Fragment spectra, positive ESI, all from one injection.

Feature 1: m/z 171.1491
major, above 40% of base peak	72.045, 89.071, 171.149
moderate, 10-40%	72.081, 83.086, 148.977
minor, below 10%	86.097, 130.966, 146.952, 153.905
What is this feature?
Likely formula C9H18N2O ([M+H]+, ion C9H19N2O+). Retention time: 125 s.
Candidates for C9H18N2O [M+H]+, with the chance of each: 3-Cyclohexyl-1,1-dimethylurea, CN(C)C(=O)NC1CCCCC1 (0.27); not listed (0.73)
Peak assignments: 72.045 = C3H6NO+ (C6H13N lost); 72.081 = C4H10N+ (C5H9NO lost); 83.086 = C6H11+ (C3H8N2O lost); 86.097 = C5H12N+ (C4H7NO lost); 89.071 = C3H9N2O+ (C6H10 lost); 171.149 = precursor

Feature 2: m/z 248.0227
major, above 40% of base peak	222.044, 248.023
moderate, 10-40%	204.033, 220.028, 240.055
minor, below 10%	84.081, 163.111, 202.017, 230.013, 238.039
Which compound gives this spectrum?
Likely calcium adduct ion: CaC10H10NO4+. Retention time: 144 s.

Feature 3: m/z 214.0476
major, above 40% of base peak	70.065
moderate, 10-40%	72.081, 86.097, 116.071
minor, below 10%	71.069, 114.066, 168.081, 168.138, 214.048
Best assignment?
Ranked ion formulas (unconfirmed): C5H13NO6P+ (score 0.44, explains 63%); C6H13ClNO5+ (score 0.11, explains 63%). Precursor loses H3PO4 to 116.071. By mass alone: 116.071 C5H10NO2+, 72.081 C4H10N+, 70.065 C4H8N+. Commonly read as 70.065 (proline immonium), though other structures fit. Retention time: 140 s.

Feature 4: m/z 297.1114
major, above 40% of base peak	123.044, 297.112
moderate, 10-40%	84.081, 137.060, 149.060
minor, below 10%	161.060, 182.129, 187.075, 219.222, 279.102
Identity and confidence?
By mass alone: 137.060 C8H9O2+, 123.044 C7H7O2+, 84.081 C5H10N+. Commonly read as 84.081 (lysine or pipecolate immonium), though other structures fit. Retention time: 146 s.

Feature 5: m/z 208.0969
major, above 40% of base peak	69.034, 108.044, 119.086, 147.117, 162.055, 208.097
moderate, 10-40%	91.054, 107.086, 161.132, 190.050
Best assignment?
Composition C11H14NO3+; not identified further. A better scan would help confirm this. Retention time: 142 s.
Peak assignments: 69.034 = C4H5O+; 91.054 = C7H7+; 107.086 = C8H11+; 108.044 = C6H6NO+; 119.086 = C9H11+ (C2H3NO3 lost); 162.055 = C9H8NO2+ (C2H6O lost); 208.097 = precursor

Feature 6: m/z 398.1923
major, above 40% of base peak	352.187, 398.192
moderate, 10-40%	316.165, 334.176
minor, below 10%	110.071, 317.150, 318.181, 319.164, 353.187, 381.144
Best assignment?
Tentative composition C18H28N3O7+. Retention time: 134 s.
Peak assignments: 110.071 = C5H8N3+; 316.165 = C17H22N3O3+ (CH6O4 lost); 317.150 = C17H21N2O4+ (CH7NO3 lost); 334.176 = C17H24N3O4+ (CH2O2 + H2O lost); 352.187 = C17H26N3O5+ (CH2O2 lost); 398.192 = precursor

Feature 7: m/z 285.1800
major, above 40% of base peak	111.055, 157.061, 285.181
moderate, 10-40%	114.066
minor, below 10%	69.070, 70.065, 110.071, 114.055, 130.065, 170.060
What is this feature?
By mass alone: 157.061 C6H9N2O3+, 114.055 C5H8NO2+, 111.055 C5H7N2O+, 70.065 C4H8N+, 69.070 C5H9+. Retention time: 153 s.

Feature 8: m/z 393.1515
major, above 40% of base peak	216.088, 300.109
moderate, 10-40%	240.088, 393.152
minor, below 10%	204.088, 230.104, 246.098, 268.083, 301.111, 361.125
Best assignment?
[M+H]+ of C16H20N6O6; best candidate, uncertain: COC(=O)NC(C(=O)OC)C(O)Cc1c(C)nc2n(C)c3nc[nH]c3c(=O)n12. Retention time: 147 s.
Candidates for C16H20N6O6 [M+H]+, with the chance of each: COC(=O)NC(C(=O)OC)C(O)Cc1c(C)nc2n(C)c3nc[nH]c3c(=O)n12 (0.67); COC(=O)NC(CC(O)c1c(C)nc2n(C)c3nc[nH]c3c(=O)n12)C(=O)OC (in silico) (0.03); not listed (0.30)
Peak assignments: 204.088 = C9H10N5O+; 216.088 = C10H10N5O+; 230.104 = C11H12N5O+; 240.088 = C12H10N5O+; 268.083 = C13H10N5O2+; 300.109 = C14H14N5O3+ (C2H7NO3 lost); 361.125 = C15H17N6O5+ (CH4O lost); 393.152 = precursor

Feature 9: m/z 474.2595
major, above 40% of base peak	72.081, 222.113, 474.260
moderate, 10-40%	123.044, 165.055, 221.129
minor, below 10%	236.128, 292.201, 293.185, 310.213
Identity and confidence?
[M+H]+ of C25H35N3O6, probably Di-dihydrocaffeoyl spermidine, O=C(CCc1ccc(O)c(O)c1)NCCCCNCCCNC(=O)CCc1ccc(O)c(O)c1. Retention time: 145 s.
Candidates for C25H35N3O6 [M+H]+, with the chance of each: Di-dihydrocaffeoyl spermidine, O=C(CCc1ccc(O)c(O)c1)NCCCCNCCCNC(=O)CCc1ccc(O)c(O)c1 (0.79); NCCCCN(CCCNC(=O)CCc1ccc(O)c(O)c1)C(=O)CCc1ccc(O)c(O)c1 (0.06); NCCCNCCCCN(C(=O)CCc1ccc(O)c(O)c1)C(=O)CCc1ccc(O)c(O)c1 (0.03); NCCCN(CCCCNC(=O)CCc1ccc(O)c(O)c1)C(=O)CCc1ccc(O)c(O)c1 (0.03); not listed (0.09)
Peak assignments: 72.081 = C4H10N+; 123.044 = C7H7O2+; 165.055 = C9H9O3+; 221.129 = C12H17N2O2+; 222.113 = C12H16NO3+; 236.128 = C13H18NO3+; 292.201 = C16H26N3O2+; 293.185 = C16H25N2O3+; 310.213 = C16H28N3O3+; 474.260 = precursor

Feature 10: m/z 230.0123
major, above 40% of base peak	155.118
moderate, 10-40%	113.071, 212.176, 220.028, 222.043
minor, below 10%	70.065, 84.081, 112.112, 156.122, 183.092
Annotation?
Unassigned. Retention time: 146 s.

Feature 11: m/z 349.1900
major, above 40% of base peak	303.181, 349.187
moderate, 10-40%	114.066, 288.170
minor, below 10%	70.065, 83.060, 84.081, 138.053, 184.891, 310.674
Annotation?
By mass alone: 114.066 C4H8N3O+, 84.081 C5H10N+, 83.060 C4H7N2+, 70.065 C4H8N+. Retention time: 123 s.

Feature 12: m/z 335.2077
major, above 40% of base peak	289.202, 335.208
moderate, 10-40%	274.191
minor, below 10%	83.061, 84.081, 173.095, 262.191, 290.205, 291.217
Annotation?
Ranked ion formulas (unconfirmed): C17H27N4O3+ (score 0.88, explains 88%). If right, neutral C17H26N4O3, [M+H]+. Under C17H27N4O3+: peaks explained: 291.217 C16H27N4O+, 289.202 C16H25N4O+, 274.191 C16H24N3O+, 262.191 C15H24N3O+, 83.061 C4H7N2+. Precursor loses CH2O2 to 289.202. Retention time: 138 s.

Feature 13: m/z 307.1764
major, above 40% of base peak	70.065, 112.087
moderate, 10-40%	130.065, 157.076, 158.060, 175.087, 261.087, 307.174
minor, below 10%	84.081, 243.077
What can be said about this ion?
Tentative composition C15H23N4O3+. A better scan would help confirm this. Retention time: 125 s.
Peak assignments: 70.065 = C4H8N+; 112.087 = C5H10N3+; 130.065 = C9H8N+; 157.076 = C10H9N2+; 158.060 = C10H8NO+; 175.087 = C10H11N2O+; 307.174 = precursor

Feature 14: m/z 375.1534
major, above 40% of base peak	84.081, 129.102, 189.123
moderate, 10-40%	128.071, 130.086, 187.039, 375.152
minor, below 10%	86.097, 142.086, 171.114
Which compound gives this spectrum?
Tentative composition C17H24N2NaO6+. A better scan would help confirm this. Retention time: 147 s.
Peak assignments: 84.081 = C5H10N+; 86.097 = C5H12N+; 128.071 = C6H10NO2+; 129.102 = C6H13N2O+; 130.086 = C6H12NO2+; 142.086 = C7H12NO2+; 187.039 = C11H7O3+; 189.123 = C8H17N2O3+; 375.152 = precursor

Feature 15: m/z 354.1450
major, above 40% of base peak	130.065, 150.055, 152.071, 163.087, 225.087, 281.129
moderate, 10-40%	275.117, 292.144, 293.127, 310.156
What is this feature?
Likely formula C19H19N3O4 ([M+H]+, ion C19H20N3O4+). Retention time: 153 s.
Candidates for C19H19N3O4 [M+H]+, with the chance of each: Cc1ncc(CO)c(C2NC(C(=O)O)Cc3c2[nH]c2ccccc32)c1O (0.46); Cc1ncc(CO)c(C=NC(Cc2c[nH]c3ccccc23)C(=O)O)c1O (0.09); O=C(O)C1=CC(=CC=NC(Cc2c[nH]c3ccccc23)C(=O)O)CCN1 (0.03); not listed (0.42)
Peak assignments: 130.065 = C9H8N+; 150.055 = C8H8NO2+; 152.071 = C8H10NO2+; 163.087 = C9H11N2O+; 225.087 = C10H13N2O4+; 275.117 = C18H15N2O+ (CH5NO3 lost); 281.129 = C17H17N2O2+ (C2H3NO2 lost); 292.144 = C18H18N3O+ (CH2O3 lost)

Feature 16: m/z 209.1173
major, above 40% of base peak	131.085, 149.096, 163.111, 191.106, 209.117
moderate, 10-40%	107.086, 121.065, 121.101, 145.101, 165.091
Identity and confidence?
Tentatively 12-hydroxyjasmonic acid, O=C(O)CC1CCC(=O)C1CC=CCCO or a related isomer (C12H18O4, [M+H-H2O]+). Retention time: 128 s.
Candidates for C12H18O4 [M+H-H2O]+, with the chance of each: 12-hydroxyjasmonic acid, O=C(O)CC1CCC(=O)C1CC=CCCO (0.23); 4'-hydroxyjasmonic acid, CC(O)C=CCC1C(=O)CCC1CC(=O)O (0.06); not listed (0.71)
Peak assignments: 107.086 = C8H11+; 121.065 = C8H9O+ (C4H8O2 lost); 121.101 = C9H13+ (C3H4O3 lost); 131.085 = C10H11+ (C2H6O3 lost); 145.101 = C11H13+ (CH2O2 + H2O lost); 149.096 = C10H13O+ (C2H4O2 lost); 163.111 = C11H15O+ (CH2O2 lost); 165.091 = C10H13O2+ (C2H4O lost); 191.106 = C12H15O2+ (H2O lost); 209.117 = precursor

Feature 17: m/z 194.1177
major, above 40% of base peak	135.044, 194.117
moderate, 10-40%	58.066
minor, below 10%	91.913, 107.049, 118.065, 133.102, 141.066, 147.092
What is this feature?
[M]+ of C11H16NO2; best candidate, uncertain: (4-carboxyphenyl)methyl-trimethylazanium, C[N+](C)(C)Cc1ccc(C(=O)O)cc1. Retention time: 134 s.
Candidates for C11H16NO2 [M]+, with the chance of each: (4-carboxyphenyl)methyl-trimethylazanium, C[N+](C)(C)Cc1ccc(C(=O)O)cc1 (0.57); (3-carboxyphenyl)methyl-trimethylazanium, C[N+](C)(C)Cc1cccc(C(=O)O)c1 (0.06); not listed (0.37)
Peak assignments: 58.066 = C3H8N+; 118.065 = C8H8N+ (C3H8O2 lost); 135.044 = C8H7O2+ (C3H9N lost); 194.117 = precursor

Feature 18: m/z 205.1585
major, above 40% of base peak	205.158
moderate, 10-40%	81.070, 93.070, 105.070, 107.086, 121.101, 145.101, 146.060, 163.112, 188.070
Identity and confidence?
Precursor loses C3H6 to 163.112. By mass alone: 163.112 C11H15O+, 145.101 C11H13+, 121.101 C9H13+, 107.086 C8H11+, 105.070 C8H9+, 93.070 C7H9+, 81.070 C6H9+. Retention time: 144 s.

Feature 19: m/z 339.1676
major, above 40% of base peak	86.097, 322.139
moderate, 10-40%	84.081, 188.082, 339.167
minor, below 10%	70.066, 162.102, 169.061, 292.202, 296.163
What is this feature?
Composition C18H24N2NaO3+; not identified further. Another ion of the same compound would help confirm this. Retention time: 138 s.

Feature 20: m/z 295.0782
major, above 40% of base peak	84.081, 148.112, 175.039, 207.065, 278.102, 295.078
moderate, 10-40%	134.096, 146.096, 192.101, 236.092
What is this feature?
Tentative composition C10H19N2O4S2+. A better scan would help confirm this. Retention time: 142 s.

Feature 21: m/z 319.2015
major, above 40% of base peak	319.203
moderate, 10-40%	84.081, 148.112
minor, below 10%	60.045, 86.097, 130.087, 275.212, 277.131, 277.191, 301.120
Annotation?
Tentative composition C18H27N2O3+. A better scan would help confirm this. Retention time: 135 s.
Peak assignments: 60.045 = C2H6NO+; 84.081 = C5H10N+; 86.097 = C5H12N+; 130.087 = C6H12NO2+; 148.112 = C10H14N+; 275.212 = C17H27N2O+ (CO2 lost); 277.191 = C16H25N2O2+ (C2H2O lost); 319.203 = precursor

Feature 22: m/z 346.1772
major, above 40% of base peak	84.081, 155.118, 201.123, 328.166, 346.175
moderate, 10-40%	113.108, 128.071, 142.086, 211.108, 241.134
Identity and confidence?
Tentative composition C18H24N3O4+. Retention time: 140 s.
Candidates for C18H23N3O4 [M+H]+, with the chance of each: CC(=O)NC(CCCCNCC(=O)c1c[nH]c2ccccc12)C(=O)O (in silico) (0.16); not listed (0.84)
Peak assignments: 84.081 = C5H10N+; 113.108 = C6H13N2+; 128.071 = C6H10NO2+; 142.086 = C7H12NO2+; 155.118 = C8H15N2O+; 201.123 = C9H17N2O3+; 211.108 = C10H15N2O3+; 241.134 = C15H17N2O+; 328.166 = C18H22N3O3+ (H2O lost); 346.175 = precursor

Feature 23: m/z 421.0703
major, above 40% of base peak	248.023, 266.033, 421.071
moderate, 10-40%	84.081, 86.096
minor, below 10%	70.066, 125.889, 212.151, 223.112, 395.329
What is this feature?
By mass alone: 86.096 C5H12N+, 84.081 C5H10N+, 70.066 C4H8N+. Retention time: 145 s.

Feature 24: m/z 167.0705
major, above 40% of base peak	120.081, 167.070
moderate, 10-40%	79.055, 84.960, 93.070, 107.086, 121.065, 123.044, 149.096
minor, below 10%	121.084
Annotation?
Precursor loses CH2O2 to 121.065, C2H2O3 to 93.070. By mass alone: 123.044 C7H7O2+, 121.065 C8H9O+, 107.086 C8H11+, 93.070 C7H9+, 79.055 C6H7+. Retention time: 152 s.

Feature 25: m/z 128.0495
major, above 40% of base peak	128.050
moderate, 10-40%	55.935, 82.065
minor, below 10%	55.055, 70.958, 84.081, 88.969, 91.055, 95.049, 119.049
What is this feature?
Composition C9H6N+; not identified further. Another ion of the same compound would help confirm this. Retention time: 139 s.

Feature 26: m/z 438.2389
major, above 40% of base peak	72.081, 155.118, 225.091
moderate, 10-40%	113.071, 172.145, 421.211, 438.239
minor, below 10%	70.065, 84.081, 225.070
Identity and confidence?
[M+H]+ of C25H31N3O4, probably Lunarine, O=C1CCC23C=CC(=O)NCCCCNCCCNC(=O)C=Cc4ccc(c2c4)OC3C1. Retention time: 148 s.
Candidates for C25H31N3O4 [M+H]+, with the chance of each: Lunarine, O=C1CCC23C=CC(=O)NCCCCNCCCNC(=O)C=Cc4ccc(c2c4)OC3C1 (0.72); O=C1CCC23C=CC(=O)NCCCNCCCCNC(=O)C=Cc4ccc(c2c4)OC3C1 (0.04); not listed (0.24)
Peak assignments: 72.081 = C4H10N+; 84.081 = C5H10N+; 113.071 = C5H9N2O+; 155.118 = C8H15N2O+; 172.145 = C8H18N3O+; 225.091 = C15H13O2+; 438.239 = precursor

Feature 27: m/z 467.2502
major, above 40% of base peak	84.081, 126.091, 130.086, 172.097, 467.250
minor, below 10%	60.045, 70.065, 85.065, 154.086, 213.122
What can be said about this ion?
Tentative composition C22H35N4O7+. Retention time: 129 s.
Peak assignments: 60.045 = C2H6NO+; 70.065 = C4H8N+; 84.081 = C5H10N+; 85.065 = C5H9O+; 126.091 = C7H12NO+; 130.086 = C6H12NO2+; 154.086 = C8H12NO2+; 172.097 = C8H14NO3+; 467.250 = precursor

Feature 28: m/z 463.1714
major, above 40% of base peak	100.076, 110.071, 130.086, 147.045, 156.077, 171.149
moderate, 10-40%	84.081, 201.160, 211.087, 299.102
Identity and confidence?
Ranked ion formulas (unconfirmed): C23H23N6O5+ (score 0.16, explains 81%). By mass alone: 171.149 C9H19N2O+, 156.077 C6H10N3O2+, 130.086 C6H12NO2+, 110.071 C5H8N3+, 100.076 C5H10NO+, 84.081 C5H10N+. Commonly read as 110.071 (histidine immonium), though other structures fit. Retention time: 138 s.

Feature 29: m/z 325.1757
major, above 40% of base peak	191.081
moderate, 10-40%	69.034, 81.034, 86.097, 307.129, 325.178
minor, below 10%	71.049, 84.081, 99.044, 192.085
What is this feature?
Tentative composition C16H25N2O5+. A better scan would help confirm this. Retention time: 147 s.
Peak assignments: 69.034 = C4H5O+; 71.049 = C4H7O+; 81.034 = C5H5O+; 84.081 = C5H10N+; 86.097 = C5H12N+; 99.044 = C5H7O2+; 191.081 = C10H11N2O2+; 325.178 = precursor

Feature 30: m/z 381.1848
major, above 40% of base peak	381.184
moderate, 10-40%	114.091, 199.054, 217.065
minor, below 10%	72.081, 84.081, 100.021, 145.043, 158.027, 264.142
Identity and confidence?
Ranked ion formulas (unconfirmed): C19H29N2O4S+ (score 0.09, explains 88%). By mass alone: 114.091 C6H12NO+, 84.081 C5H10N+, 72.081 C4H10N+. Commonly read as 84.081 (lysine or pipecolate immonium), though other structures fit. Retention time: 139 s.

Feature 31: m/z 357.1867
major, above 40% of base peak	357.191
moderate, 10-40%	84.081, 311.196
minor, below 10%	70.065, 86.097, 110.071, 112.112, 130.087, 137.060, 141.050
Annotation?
By mass alone: 137.060 C8H9O2+, 130.087 C6H12NO2+, 112.112 C7H14N+, 110.071 C5H8N3+, 86.097 C5H12N+, 84.081 C5H10N+, 70.065 C4H8N+. Commonly read as 110.071 (histidine immonium), 86.097 (leucine or isoleucine immonium), 84.081 (lysine or pipecolate immonium), though other structures fit. Retention time: 126 s.

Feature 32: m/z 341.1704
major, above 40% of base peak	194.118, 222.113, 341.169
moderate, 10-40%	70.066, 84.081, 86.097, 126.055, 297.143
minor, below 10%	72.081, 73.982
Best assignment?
Tentative composition C16H25N2O6+. Retention time: 133 s.
Peak assignments: 70.066 = C4H8N+; 72.081 = C4H10N+; 84.081 = C5H10N+; 86.097 = C5H12N+; 126.055 = C6H8NO2+; 194.118 = C11H16NO2+; 222.113 = C12H16NO3+; 341.169 = precursor

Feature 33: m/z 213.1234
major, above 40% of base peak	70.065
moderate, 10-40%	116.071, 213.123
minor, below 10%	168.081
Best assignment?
Tentatively Pro-Pro, O=C(O)C1CCCN1C(=O)C1CCCN1 or a related isomer (C10H16N2O3, [M+H]+). Likely class: Carboxylic acids and derivatives. Retention time: 136 s.
Candidates for C10H16N2O3 [M+H]+, with the chance of each: Pro-Pro, O=C(O)C1CCCN1C(=O)C1CCCN1 (0.61); not listed (0.39)
Peak assignments: 70.065 = C4H8N+; 116.071 = C5H10NO2+ (C5H7NO lost); 213.123 = precursor

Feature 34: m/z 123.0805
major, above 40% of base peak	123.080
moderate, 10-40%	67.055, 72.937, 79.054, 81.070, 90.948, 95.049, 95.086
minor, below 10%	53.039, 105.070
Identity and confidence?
Composition C8H11O+; not identified further. Retention time: 130 s.
Peak assignments: 53.039 = C4H5+ (C4H6O lost); 67.055 = C5H7+ (C3H4O lost); 79.054 = C6H7+ (C2H4O lost); 81.070 = C6H9+ (C2H2O lost); 95.049 = C6H7O+ (C2H4 lost); 95.086 = C7H11+ (CO lost); 105.070 = C8H9+ (H2O lost); 123.080 = precursor

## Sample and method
Species: Mus musculus
Acquired on: Q Exactive
Strain: C57BL/6N
Method: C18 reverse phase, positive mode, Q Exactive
Social defeat: SD
Material: feces
Latitude and longitude as deposited: 40.10 N, 107.25 W
Setting: normal light:dark cycle
Treatment: vehicle (borate-buffered saline)
Time: day 62
Dataset: ONR Primary - Stool
MassIVE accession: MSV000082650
